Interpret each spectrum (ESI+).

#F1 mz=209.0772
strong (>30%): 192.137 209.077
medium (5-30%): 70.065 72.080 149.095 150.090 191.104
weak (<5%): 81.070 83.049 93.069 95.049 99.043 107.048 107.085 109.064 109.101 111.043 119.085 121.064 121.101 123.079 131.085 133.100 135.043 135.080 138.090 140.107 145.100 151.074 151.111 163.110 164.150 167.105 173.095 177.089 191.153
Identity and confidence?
By mass alone: 123.079 C8H11O+, 107.085 C8H11+, 93.069 C7H9+. Formula: undetermined. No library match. RT 4.3 min.

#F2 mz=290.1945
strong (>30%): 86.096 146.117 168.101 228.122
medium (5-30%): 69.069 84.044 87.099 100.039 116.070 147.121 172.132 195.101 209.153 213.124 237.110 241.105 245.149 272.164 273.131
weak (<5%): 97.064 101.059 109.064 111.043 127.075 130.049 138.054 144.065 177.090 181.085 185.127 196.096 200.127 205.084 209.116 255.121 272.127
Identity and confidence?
Ion formula probably C14H28NO5+. This ion alone may not settle the call. (p = 0.58). RT 4.4 min.
Assigned peaks: 228.122 = C11H18NO4+; 209.153 = C13H21O2+; 195.101 = C11H15O3+; 172.132 = C9H18NO2+; 146.117 = C7H16NO2+; 138.054 = C7H8NO2+; 127.075 = C7H11O2+; 116.070 = C5H10NO2+; 100.039 = C4H6NO2+; 86.096 = C5H12N+; 84.044 = C4H6NO+; 69.069 = C5H9+

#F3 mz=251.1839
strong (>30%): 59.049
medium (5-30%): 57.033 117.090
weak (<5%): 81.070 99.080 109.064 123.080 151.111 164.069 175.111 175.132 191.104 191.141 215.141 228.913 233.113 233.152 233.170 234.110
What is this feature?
Tentatively Tetrapropylene glycol, CC(O)COC(C)COC(C)COC(C)CO (C12H26O5, [M+H]+). Likely class: Organooxygen compounds. (p = 0.52). RT 4.4 min.
Assigned peaks: 117.090 = C6H13O2+; 59.049 = C3H7O+; 57.033 = C3H5O+
Ranked candidates for C12H26O5 [M+H]+: Tetrapropylene glycol, CC(O)COC(C)COC(C)COC(C)CO 0.52; CC(O)COCC(C)OC(C)COCC(C)O 0.07; 1-[2-[2-(2-hydroxypropoxy)propoxy]propoxy]propan-2-ol, CC(O)COCC(C)OCC(C)OCC(C)O 0.06; 3-[3-[3-(3-hydroxypropoxy)propoxy]propoxy]propan-1-ol, OCCCOCCCOCCCOCCCO 0.04; something else 0.31

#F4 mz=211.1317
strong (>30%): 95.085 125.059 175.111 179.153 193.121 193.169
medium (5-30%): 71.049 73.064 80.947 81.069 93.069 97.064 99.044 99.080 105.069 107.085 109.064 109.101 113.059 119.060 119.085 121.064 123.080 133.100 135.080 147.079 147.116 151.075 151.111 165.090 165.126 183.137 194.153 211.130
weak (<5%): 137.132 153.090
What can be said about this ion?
Ion formula C12H19O3+; adduct and structure open. (p = 1.00). RT 4.4 min.
Assigned peaks: 211.130 = C12H19O3+ precursor; 193.121 = C12H17O2+; 183.137 = C11H19O2+; 175.111 = C12H15O+; 165.126 = C11H17O+; 165.090 = C10H13O2+; 153.090 = C9H13O2+; 151.111 = C10H15O+; 151.075 = C9H11O2+; 147.116 = C11H15+; 147.079 = C10H11O+; 137.132 = C10H17+; 135.080 = C9H11O+; 133.100 = C10H13+; 125.059 = C7H9O2+; 123.080 = C8H11O+; 121.064 = C8H9O+; 119.085 = C9H11+; 113.059 = C6H9O2+; 109.101 = C8H13+; 109.064 = C7H9O+; 107.085 = C8H11+; 105.069 = C8H9+; 99.080 = C6H11O+; 99.044 = C5H7O2+; 97.064 = C6H9O+; 95.085 = C7H11+; 93.069 = C7H9+; 81.069 = C6H9+; 73.064 = C4H9O+; 71.049 = C4H7O+

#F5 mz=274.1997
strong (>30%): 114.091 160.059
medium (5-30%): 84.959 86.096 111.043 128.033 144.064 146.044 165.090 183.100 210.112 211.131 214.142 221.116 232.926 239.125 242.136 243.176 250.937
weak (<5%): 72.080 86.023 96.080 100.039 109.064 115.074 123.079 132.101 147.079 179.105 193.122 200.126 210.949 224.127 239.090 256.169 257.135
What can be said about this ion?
By mass alone: 160.059 C6H10NO4+, 146.044 C5H8NO4+, 144.064 C6H10NO3+, 114.091 C6H12NO+, 86.096 C5H12N+. Formula: undetermined. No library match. RT 4.4 min.

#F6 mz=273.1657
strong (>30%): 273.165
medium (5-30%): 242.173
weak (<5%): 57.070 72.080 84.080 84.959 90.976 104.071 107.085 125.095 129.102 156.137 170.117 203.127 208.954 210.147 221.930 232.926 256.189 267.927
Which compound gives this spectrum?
Ion formula C12H26NaO5+; adduct and structure open. This ion alone may not settle the call. RT 4.4 min.

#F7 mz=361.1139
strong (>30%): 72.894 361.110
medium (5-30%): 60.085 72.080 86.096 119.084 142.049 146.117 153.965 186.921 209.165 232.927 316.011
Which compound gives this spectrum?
By mass alone: 146.117 C7H16NO2+, 142.049 C6H8NO3+, 86.096 C5H12N+, 72.080 C4H10N+. Commonly read as 86.096 (leucine or isoleucine immonium), though other structures fit. Formula: undetermined. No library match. RT 4.5 min.

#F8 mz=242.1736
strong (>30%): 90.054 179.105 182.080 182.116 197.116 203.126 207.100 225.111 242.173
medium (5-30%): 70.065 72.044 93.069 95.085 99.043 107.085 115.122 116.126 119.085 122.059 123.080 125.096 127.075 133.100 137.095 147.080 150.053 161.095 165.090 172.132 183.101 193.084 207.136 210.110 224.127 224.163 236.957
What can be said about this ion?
Ion C13H24NO3+, likely [M+H]+ of C13H23NO3; structure open. (p = 0.84). RT 4.5 min.
Assigned peaks: 242.173 = C13H24NO3+ precursor; 224.163 = C13H22NO2+; 207.136 = C13H19O2+; 197.116 = C11H17O3+; 183.101 = C10H15O3+; 182.116 = C10H16NO2+; 179.105 = C11H15O2+; 172.132 = C9H18NO2+; 165.090 = C10H13O2+; 161.095 = C11H13O+; 147.080 = C10H11O+; 137.095 = C9H13O+; 133.100 = C10H13+; 127.075 = C7H11O2+; 125.096 = C8H13O+; 123.080 = C8H11O+; 122.059 = C7H8NO+; 119.085 = C9H11+; 107.085 = C8H11+; 99.043 = C5H7O2+; 95.085 = C7H11+; 93.069 = C7H9+; 90.054 = C3H8NO2+; 72.044 = C3H6NO+; 70.065 = C4H8N+

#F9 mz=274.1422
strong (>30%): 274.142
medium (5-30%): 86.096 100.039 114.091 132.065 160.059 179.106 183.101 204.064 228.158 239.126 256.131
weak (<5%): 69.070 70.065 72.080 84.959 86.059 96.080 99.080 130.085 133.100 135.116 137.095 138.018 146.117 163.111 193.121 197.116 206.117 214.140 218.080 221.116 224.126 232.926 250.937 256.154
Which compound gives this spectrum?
Ion formula probably C16H20NO3+. (p = 0.88). RT 4.6 min.
Assigned peaks: 274.142 = C16H20NO3+ precursor; 256.131 = C16H18NO2+; 224.126 = C12H18NO3+; 221.116 = C13H17O3+; 218.080 = C12H12NO3+; 206.117 = C12H16NO2+; 204.064 = C11H10NO3+; 197.116 = C11H17O3+; 193.121 = C12H17O2+; 183.101 = C10H15O3+; 179.106 = C11H15O2+; 163.111 = C11H15O+; 138.018 = C6H4NO3+; 137.095 = C9H13O+; 135.116 = C10H15+; 133.100 = C10H13+; 132.065 = C5H10NO3+; 130.085 = C6H12NO2+; 114.091 = C6H12NO+; 100.039 = C4H6NO2+; 99.080 = C6H11O+; 96.080 = C6H10N+; 86.096 = C5H12N+; 86.059 = C4H8NO+; 72.080 = C4H10N+; 70.065 = C4H8N+; 69.070 = C5H9+

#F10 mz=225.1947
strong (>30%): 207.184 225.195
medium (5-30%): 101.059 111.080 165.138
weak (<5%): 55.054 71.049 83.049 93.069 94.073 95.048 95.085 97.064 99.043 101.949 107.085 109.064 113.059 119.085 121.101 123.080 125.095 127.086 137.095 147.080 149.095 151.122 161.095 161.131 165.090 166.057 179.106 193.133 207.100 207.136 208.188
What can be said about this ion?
Ion C13H25N2O+, likely [M+H]+ of C13H24N2O; structure open. (p = 0.88). RT 4.6 min.
Assigned peaks: 225.195 = C13H25N2O+ precursor; 207.184 = C13H23N2+; 165.138 = C10H17N2+; 111.080 = C7H11O+

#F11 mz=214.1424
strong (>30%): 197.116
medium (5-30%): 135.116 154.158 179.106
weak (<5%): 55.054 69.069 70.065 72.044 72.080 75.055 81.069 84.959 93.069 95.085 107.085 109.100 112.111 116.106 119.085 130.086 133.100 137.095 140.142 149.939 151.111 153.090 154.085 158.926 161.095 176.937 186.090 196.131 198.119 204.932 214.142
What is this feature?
Likely Loliolide, CC1(C)CC(O)CC2(C)OC(=O)C=C12 (C11H16O3, [M+NH4]+). (p = 0.75). RT 4.6 min.
Assigned peaks: 214.142 = C11H20NO3+ precursor; 197.116 = C11H17O3+; 179.106 = C11H15O2+; 161.095 = C11H13O+; 135.116 = C10H15+
Ranked candidates for C11H16O3 [M+NH4]+: Loliolide, CC1(C)CC(O)CC2(C)OC(=O)C=C12 0.75; 8-hydroxy-5,5-dimethyl-4-oxatricyclo[5.2.1.02,6]decan-3-one, CC1(C)OC(=O)C2C3CC(O)C(C3)C21 0.07; something else 0.18

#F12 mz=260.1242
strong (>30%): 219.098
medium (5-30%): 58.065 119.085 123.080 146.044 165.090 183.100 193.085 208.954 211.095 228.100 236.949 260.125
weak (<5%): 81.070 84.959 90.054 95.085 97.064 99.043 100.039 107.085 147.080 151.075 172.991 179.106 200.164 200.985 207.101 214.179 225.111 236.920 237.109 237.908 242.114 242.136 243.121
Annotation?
By mass alone: 146.044 C5H8NO4+, 123.080 C8H11O+, 119.085 C9H11+, 58.065 C3H8N+. Formula: undetermined. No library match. RT 4.6 min.

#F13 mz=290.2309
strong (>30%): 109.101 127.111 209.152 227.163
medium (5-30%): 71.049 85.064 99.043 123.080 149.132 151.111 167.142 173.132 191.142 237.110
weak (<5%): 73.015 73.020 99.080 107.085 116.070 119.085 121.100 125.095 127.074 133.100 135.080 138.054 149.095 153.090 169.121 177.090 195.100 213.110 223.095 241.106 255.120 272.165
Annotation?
Ion formula probably C15H32NO4+. (p = 0.85). RT 4.6 min.
Assigned peaks: 227.163 = C13H23O3+; 209.152 = C13H21O2+; 191.142 = C13H19O+; 173.132 = C13H17+; 151.111 = C10H15O+; 149.132 = C11H17+; 133.100 = C10H13+; 127.111 = C8H15O+; 123.080 = C8H11O+; 109.101 = C8H13+; 99.043 = C5H7O2+; 85.064 = C5H9O+; 71.049 = C4H7O+

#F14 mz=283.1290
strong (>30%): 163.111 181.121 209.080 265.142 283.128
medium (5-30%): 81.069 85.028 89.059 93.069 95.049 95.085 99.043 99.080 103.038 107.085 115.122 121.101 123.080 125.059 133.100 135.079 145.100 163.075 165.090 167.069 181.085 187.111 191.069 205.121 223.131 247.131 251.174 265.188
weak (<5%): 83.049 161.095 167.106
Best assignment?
By mass alone: 165.090 C10H13O2+, 163.111 C11H15O+, 145.100 C11H13+, 135.079 C9H11O+, 133.100 C10H13+, 125.059 C7H9O2+, 123.080 C8H11O+, 121.101 C9H13+, 115.122 C6H15N2+, 107.085 C8H11+, 103.038 C4H7O3+, 99.080 C6H11O+, 99.043 C5H7O2+, 95.085 C7H11+, 95.049 C6H7O+, 93.069 C7H9+, 89.059 C4H9O2+, 85.028 C4H5O2+, 81.069 C6H9+. Formula: undetermined. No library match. RT 4.6 min.

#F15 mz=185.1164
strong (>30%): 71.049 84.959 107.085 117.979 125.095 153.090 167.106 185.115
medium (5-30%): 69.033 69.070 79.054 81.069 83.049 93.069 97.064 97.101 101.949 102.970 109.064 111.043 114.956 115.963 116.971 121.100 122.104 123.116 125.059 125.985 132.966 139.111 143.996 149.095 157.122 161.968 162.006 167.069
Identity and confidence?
Ion C10H17O3+, likely [M+H]+ of C10H16O3; structure open. (p = 0.81). RT 4.6 min.
Assigned peaks: 185.115 = C10H17O3+ precursor; 167.106 = C10H15O2+; 157.122 = C9H17O2+; 153.090 = C9H13O2+; 149.095 = C10H13O+; 139.111 = C9H15O+; 125.095 = C8H13O+; 125.059 = C7H9O2+; 123.116 = C9H15+; 121.100 = C9H13+; 111.043 = C6H7O2+; 109.064 = C7H9O+; 107.085 = C8H11+; 97.101 = C7H13+; 97.064 = C6H9O+; 93.069 = C7H9+; 83.049 = C5H7O+; 81.069 = C6H9+; 79.054 = C6H7+; 71.049 = C4H7O+; 69.070 = C5H9+; 69.033 = C4H5O+

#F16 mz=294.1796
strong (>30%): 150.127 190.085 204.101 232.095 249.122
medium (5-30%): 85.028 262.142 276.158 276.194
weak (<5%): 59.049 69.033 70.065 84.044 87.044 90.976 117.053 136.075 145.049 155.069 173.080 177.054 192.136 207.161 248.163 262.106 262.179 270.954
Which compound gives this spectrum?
Ion formula probably C15H24N3O3+. (p = 0.51). RT 4.7 min.
Assigned peaks: 249.122 = C13H17N2O3+; 204.101 = C12H14NO2+; 190.085 = C11H12NO2+; 177.054 = C10H9O3+; 150.127 = C10H16N+; 85.028 = C4H5O2+; 69.033 = C4H5O+

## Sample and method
Listed for the study as a whole: environmental samples, Synechococcus
MS platform: Q Exactive Plus
Preparation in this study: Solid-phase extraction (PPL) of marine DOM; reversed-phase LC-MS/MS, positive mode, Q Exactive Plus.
Material: algal extract
Method: positive mode MS2, Q Exactive Plus
Project: DOM Inter-Laboratory-LCMS-2021-Lab030
